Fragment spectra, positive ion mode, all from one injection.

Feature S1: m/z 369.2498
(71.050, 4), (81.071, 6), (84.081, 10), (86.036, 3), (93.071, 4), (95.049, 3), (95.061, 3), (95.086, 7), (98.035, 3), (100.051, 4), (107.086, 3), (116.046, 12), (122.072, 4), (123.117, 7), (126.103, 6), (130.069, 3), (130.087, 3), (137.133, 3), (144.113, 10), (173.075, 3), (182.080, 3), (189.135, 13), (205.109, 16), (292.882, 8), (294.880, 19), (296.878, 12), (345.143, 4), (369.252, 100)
Low-mass fragments fit 137.133 C10H17+, 130.087 C6H12NO2+, 123.117 C9H15+, 107.086 C8H11+, 95.086 C7H11+, 95.061 C5H7N2+, 84.081 C5H10N+, 81.071 C6H9+, 71.050 C4H7O+. Commonly read as 84.081 (lysine or pipecolate immonium), though other structures fit. tR 327 s.

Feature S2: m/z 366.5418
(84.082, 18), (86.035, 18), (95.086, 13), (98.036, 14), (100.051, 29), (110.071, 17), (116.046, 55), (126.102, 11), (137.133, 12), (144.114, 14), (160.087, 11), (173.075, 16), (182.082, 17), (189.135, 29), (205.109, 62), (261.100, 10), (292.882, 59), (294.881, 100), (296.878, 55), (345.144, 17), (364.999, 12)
Low-mass fragments fit 160.087 C9H10N3+, 137.133 C10H17+, 126.102 C6H12N3+, 110.071 C5H8N3+, 95.086 C7H11+, 84.082 C5H10N+. Commonly read as 110.071 (histidine immonium), 84.082 (lysine or pipecolate immonium), though other structures fit. tR 327 s.

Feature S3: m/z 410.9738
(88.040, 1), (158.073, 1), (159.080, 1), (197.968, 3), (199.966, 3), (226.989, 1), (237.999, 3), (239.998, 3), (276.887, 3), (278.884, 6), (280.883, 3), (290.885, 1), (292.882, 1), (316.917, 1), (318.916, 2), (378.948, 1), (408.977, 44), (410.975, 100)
Likely inorganic or metal-containing ion. tR 328 s.

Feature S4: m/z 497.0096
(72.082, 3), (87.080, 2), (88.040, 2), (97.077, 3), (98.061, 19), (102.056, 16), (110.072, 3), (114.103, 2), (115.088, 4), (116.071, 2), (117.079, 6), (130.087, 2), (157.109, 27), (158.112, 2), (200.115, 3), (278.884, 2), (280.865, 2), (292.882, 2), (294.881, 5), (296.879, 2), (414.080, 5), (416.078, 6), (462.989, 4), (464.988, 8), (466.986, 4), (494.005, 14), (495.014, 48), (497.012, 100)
Low-mass fragments fit 115.088 C5H11N2O+, 102.056 C4H8NO2+, 98.061 C5H8NO+, 97.077 C5H9N2+, 72.082 C4H10N+. tR 340 s.

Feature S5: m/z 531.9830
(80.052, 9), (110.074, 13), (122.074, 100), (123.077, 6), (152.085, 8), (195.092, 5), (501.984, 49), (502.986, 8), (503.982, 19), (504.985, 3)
Tentative composition C17H20Br2N5O5+. This scan alone may not settle the call. tR 349 s.

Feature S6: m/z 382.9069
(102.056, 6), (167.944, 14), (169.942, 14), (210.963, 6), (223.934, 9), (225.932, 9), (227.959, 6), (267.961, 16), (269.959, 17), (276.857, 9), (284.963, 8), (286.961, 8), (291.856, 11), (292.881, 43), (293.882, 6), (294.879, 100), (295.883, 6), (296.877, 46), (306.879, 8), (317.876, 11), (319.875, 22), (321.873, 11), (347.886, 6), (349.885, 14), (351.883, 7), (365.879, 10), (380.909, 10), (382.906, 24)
Likely inorganic or metal-containing ion. tR 364 s.

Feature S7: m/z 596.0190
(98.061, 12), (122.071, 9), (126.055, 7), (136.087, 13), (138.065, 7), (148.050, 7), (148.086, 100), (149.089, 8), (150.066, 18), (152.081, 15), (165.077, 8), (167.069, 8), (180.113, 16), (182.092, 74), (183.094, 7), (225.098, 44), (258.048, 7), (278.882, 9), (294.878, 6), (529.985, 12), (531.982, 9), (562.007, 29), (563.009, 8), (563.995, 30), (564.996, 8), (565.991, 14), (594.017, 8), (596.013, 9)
Low-mass fragments fit 148.086 C8H10N3+, 136.087 C7H10N3+, 122.071 C6H8N3+, 98.061 C5H8NO+. tR 366 s.

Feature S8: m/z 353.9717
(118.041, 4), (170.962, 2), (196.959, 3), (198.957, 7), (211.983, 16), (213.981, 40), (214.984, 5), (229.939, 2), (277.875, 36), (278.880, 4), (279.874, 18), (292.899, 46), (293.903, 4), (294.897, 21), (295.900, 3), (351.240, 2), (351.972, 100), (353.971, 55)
Likely inorganic or metal-containing ion. tR 371 s.

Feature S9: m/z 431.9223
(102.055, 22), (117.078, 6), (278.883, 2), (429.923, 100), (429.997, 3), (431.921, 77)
Likely inorganic or metal-containing ion. tR 378 s.

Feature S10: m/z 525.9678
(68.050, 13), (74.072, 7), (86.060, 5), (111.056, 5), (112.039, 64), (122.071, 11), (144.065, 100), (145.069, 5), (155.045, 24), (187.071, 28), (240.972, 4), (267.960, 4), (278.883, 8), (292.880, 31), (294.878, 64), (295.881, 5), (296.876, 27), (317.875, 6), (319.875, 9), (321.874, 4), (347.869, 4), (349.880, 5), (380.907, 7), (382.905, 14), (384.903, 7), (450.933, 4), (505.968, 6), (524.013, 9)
Low-mass fragments fit 155.045 C6H7N2O3+, 144.065 C6H10NO3+, 122.071 C6H8N3+, 112.039 C5H6NO2+, 111.056 C5H7N2O+, 74.072 C2H8N3+, 68.050 C4H6N+. tR 398 s.

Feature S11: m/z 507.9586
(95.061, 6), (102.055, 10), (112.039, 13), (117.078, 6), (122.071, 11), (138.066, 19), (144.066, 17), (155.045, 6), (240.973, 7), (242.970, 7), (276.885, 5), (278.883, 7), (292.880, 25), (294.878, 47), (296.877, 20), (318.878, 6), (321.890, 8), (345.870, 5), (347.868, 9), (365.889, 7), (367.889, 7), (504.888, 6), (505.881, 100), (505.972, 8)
Likely inorganic or metal-containing ion. tR 399 s.

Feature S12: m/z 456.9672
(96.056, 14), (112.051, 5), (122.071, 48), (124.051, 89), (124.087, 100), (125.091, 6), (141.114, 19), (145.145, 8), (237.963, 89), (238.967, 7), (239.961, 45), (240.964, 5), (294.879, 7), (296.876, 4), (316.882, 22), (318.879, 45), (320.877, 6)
Low-mass fragments fit 145.145 C6H17N4+, 124.087 C6H10N3+, 122.071 C6H8N3+. tR 404 s.

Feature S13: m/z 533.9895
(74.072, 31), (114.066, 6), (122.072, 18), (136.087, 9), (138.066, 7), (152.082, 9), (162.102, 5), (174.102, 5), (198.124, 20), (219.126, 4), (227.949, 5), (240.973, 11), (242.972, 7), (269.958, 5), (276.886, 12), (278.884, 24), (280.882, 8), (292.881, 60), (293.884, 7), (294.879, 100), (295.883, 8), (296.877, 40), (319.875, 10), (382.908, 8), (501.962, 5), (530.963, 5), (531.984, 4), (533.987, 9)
Likely inorganic or metal-containing ion. tR 404 s.

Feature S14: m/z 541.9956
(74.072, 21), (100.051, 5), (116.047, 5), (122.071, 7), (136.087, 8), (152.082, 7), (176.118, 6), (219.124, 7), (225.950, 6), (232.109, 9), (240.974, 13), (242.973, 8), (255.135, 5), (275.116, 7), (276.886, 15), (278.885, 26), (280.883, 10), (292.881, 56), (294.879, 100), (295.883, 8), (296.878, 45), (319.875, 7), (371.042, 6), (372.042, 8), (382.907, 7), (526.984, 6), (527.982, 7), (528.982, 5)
Low-mass fragments fit 152.082 C7H10N3O+, 136.087 C7H10N3+, 122.071 C6H8N3+, 74.072 C2H8N3+. tR 406 s.

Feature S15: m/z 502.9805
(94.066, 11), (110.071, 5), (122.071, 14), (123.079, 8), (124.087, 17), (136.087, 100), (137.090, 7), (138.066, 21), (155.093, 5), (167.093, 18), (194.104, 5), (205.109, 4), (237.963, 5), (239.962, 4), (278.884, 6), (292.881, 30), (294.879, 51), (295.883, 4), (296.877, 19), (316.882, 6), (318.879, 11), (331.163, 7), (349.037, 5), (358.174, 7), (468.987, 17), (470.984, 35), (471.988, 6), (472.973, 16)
Low-mass fragments fit 138.066 C6H8N3O+, 136.087 C7H10N3+, 124.087 C6H10N3+, 110.071 C5H8N3+, 94.066 C6H8N+. tR 410 s.

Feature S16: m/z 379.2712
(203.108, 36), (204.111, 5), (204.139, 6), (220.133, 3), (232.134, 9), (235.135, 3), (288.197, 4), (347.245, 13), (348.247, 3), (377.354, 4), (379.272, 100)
Tentative composition C20H35N4O3+. Another ion of the same compound would help confirm this. tR 411 s.
Peak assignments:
- 203.108 = C13H15O2+
- 204.139 = C13H18NO+
- 220.133 = C13H18NO2+
- 232.134 = C14H18NO2+
- 288.197 = C18H26NO2+
- 347.245 = C19H31N4O2+
- 379.272 = C20H35N4O3+ precursor

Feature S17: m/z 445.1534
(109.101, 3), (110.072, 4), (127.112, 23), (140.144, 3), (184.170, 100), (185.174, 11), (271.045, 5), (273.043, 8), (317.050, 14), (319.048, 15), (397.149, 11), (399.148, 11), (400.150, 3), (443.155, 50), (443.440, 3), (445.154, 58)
Neutral losses: CH2O2 to 399.148, CH4S to 397.149. Low-mass fragments fit 127.112 C8H15O+. tR 418 s.

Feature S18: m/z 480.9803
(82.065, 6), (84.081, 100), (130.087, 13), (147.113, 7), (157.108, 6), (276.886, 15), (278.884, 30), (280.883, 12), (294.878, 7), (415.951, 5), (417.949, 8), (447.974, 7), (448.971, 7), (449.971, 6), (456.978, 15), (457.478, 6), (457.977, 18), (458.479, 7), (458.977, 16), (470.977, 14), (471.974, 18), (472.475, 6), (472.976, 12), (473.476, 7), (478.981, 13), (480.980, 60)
Likely inorganic or metal-containing ion. tR 421 s.

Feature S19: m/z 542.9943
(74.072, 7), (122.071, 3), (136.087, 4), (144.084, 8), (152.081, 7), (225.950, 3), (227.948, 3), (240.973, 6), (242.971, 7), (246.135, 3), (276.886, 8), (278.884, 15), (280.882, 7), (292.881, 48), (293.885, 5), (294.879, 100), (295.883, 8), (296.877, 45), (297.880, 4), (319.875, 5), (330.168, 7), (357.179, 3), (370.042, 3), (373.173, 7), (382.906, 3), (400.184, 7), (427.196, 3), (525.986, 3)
Low-mass fragments fit 152.081 C7H10N3O+, 74.072 C2H8N3+. tR 422 s.

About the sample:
Species: Aplysina (sponge)
Run details: material: frozen sponge tissue; method: C18 reversed phase, positive ESI, Bruker ImpactII Qq-TOF; extract: dichloromethane-methanol (1:1)
Dataset: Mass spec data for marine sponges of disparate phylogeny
Keywords: Marine sponge, Natural products
